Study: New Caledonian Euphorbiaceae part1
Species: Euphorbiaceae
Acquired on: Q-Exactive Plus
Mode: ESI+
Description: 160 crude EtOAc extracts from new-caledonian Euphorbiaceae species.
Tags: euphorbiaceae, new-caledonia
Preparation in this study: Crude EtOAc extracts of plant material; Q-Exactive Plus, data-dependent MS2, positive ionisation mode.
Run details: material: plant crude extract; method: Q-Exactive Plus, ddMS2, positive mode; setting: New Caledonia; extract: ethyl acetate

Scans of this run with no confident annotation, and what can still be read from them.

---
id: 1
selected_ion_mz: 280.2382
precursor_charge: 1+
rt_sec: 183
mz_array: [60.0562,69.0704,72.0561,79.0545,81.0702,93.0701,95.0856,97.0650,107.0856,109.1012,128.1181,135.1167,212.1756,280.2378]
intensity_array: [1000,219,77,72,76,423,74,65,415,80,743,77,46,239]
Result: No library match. No confident formula. By mass alone: 128.1181 C6H14N3+, 109.1012 C8H13+, 107.0856 C8H11+, 97.0650 C6H9O+, 95.0856 C7H11+, 93.0701 C7H9+, 81.0702 C6H9+, 79.0545 C6H7+, 69.0704 C5H9+.

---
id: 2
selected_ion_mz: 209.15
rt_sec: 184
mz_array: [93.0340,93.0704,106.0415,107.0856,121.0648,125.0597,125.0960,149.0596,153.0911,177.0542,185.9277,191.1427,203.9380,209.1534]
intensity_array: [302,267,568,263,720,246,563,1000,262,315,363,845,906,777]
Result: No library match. No confident formula.

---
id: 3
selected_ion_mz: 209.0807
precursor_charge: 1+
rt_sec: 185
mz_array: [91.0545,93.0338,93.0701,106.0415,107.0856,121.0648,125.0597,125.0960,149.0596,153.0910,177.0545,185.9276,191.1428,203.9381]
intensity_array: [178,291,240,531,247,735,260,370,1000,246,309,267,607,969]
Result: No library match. No confident formula. By mass alone: 125.0597 C7H9O2+, 121.0648 C8H9O+, 107.0856 C8H11+, 93.0701 C7H9+, 93.0338 C6H5O+, 91.0545 C7H7+.

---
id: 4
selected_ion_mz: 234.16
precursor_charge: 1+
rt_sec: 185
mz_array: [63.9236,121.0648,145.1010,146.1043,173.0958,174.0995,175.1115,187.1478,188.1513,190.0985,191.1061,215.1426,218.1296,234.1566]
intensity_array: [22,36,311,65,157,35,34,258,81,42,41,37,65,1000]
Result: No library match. No confident formula. By mass alone: 145.1010 C11H13+, 121.0648 C8H9O+.

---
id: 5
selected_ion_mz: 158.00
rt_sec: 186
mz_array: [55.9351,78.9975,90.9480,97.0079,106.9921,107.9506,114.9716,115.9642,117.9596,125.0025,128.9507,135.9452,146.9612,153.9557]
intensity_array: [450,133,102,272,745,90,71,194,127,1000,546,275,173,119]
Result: Reads as inorganic or metal-containing ion.

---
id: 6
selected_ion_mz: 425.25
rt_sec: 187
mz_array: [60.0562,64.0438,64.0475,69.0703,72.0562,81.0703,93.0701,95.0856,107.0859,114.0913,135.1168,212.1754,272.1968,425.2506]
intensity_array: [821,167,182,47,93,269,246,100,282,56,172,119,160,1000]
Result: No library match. No confident formula. By mass alone: 114.0913 C6H12NO+, 107.0859 C8H11+, 95.0856 C7H11+, 93.0701 C7H9+, 81.0703 C6H9+, 69.0703 C5H9+.

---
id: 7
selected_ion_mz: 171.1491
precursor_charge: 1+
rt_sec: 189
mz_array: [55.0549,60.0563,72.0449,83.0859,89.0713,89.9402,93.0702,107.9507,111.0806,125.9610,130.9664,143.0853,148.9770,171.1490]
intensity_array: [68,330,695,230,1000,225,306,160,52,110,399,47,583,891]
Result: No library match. No confident formula. By mass alone: 111.0806 C7H11O+, 89.0713 C3H9N2O+, 83.0859 C6H11+, 72.0449 C3H6NO+, 55.0549 C4H7+.

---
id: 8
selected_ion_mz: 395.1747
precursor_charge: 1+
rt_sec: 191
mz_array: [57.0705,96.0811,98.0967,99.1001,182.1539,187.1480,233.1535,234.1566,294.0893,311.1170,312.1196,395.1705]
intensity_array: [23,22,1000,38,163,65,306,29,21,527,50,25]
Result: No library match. No confident formula. By mass alone: 98.0967 C6H12N+.
